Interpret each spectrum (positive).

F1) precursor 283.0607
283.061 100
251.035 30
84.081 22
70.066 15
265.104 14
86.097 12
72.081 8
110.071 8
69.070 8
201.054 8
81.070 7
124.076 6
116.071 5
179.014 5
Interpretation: Precursor loses CH4O to 251.035. Low-mass fragments fit 116.071 C5H10NO2+, 86.097 C5H12N+, 84.081 C5H10N+, 81.070 C6H9+, 72.081 C4H10N+, 70.066 C4H8N+, 69.070 C5H9+. No confident formula. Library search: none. Retention time: 2.3 min.

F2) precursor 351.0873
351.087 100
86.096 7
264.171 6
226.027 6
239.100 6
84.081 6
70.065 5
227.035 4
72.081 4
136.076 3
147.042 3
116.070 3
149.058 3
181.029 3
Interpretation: Low-mass fragments fit 116.070 C5H10NO2+, 86.096 C5H12N+, 84.081 C5H10N+, 72.081 C4H10N+, 70.065 C4H8N+. No confident formula. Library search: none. Retention time: 2.3 min.

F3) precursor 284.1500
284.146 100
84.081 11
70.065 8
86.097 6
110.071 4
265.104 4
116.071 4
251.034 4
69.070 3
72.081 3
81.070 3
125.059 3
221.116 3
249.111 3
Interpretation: Precursor loses C8H13NO5 to 81.070. Low-mass fragments fit 116.071 C5H10NO2+, 86.097 C5H12N+, 84.081 C5H10N+, 81.070 C6H9+, 72.081 C4H10N+, 70.065 C4H8N+, 69.070 C5H9+. Tentative formulas, best first: C14H22NO5+ 0.90. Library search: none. Retention time: 2.2 min.

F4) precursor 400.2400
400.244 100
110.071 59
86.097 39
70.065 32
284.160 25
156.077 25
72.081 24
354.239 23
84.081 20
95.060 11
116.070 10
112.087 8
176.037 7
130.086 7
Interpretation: Low-mass fragments fit 116.070 C5H10NO2+, 95.060 C5H7N2+, 86.097 C5H12N+, 84.081 C5H10N+, 72.081 C4H10N+, 70.065 C4H8N+. No confident formula. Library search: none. Retention time: 2.2 min.

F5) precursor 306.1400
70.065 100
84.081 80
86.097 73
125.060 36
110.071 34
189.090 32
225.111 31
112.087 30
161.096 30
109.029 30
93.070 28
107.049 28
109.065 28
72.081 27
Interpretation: Low-mass fragments fit 93.070 C7H9+, 86.097 C5H12N+, 84.081 C5H10N+, 72.081 C4H10N+, 70.065 C4H8N+. No confident formula. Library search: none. Retention time: 2.2 min.

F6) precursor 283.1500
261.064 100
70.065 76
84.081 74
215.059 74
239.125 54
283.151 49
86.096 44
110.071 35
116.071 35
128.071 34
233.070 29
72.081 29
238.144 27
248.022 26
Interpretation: Low-mass fragments fit 116.071 C5H10NO2+, 86.096 C5H12N+, 84.081 C5H10N+, 72.081 C4H10N+, 70.065 C4H8N+. No confident formula. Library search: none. Retention time: 2.0 min.

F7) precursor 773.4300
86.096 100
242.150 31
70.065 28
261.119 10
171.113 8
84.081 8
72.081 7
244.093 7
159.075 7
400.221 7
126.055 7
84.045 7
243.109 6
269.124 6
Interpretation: Low-mass fragments fit 86.096 C5H12N+, 84.081 C5H10N+, 84.045 C4H6NO+, 72.081 C4H10N+, 70.065 C4H8N+. No confident formula. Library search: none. Retention time: 2.1 min.

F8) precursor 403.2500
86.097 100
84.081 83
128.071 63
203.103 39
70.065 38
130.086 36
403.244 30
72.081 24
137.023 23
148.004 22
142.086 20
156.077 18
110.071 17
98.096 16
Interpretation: Low-mass fragments fit 98.096 C6H12N+, 86.097 C5H12N+, 84.081 C5H10N+, 72.081 C4H10N+, 70.065 C4H8N+. No confident formula. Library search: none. Retention time: 2.3 min.

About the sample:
Organism: Mus musculus
MS platform: Q Exactive
Preparation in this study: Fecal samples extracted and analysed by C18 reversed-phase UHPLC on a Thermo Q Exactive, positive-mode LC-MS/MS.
Time: before sleep disruption
Treatment: control (no sleep disruption)
Method: C18 RP UHPLC, Q Exactive, positive mode
Material: feces
Strain: C57BL/6N
Latitude and longitude as deposited: 42.06 N, 87.67 W
Medium: regular chow diet
Data set: ONR MouseStudy
MassIVE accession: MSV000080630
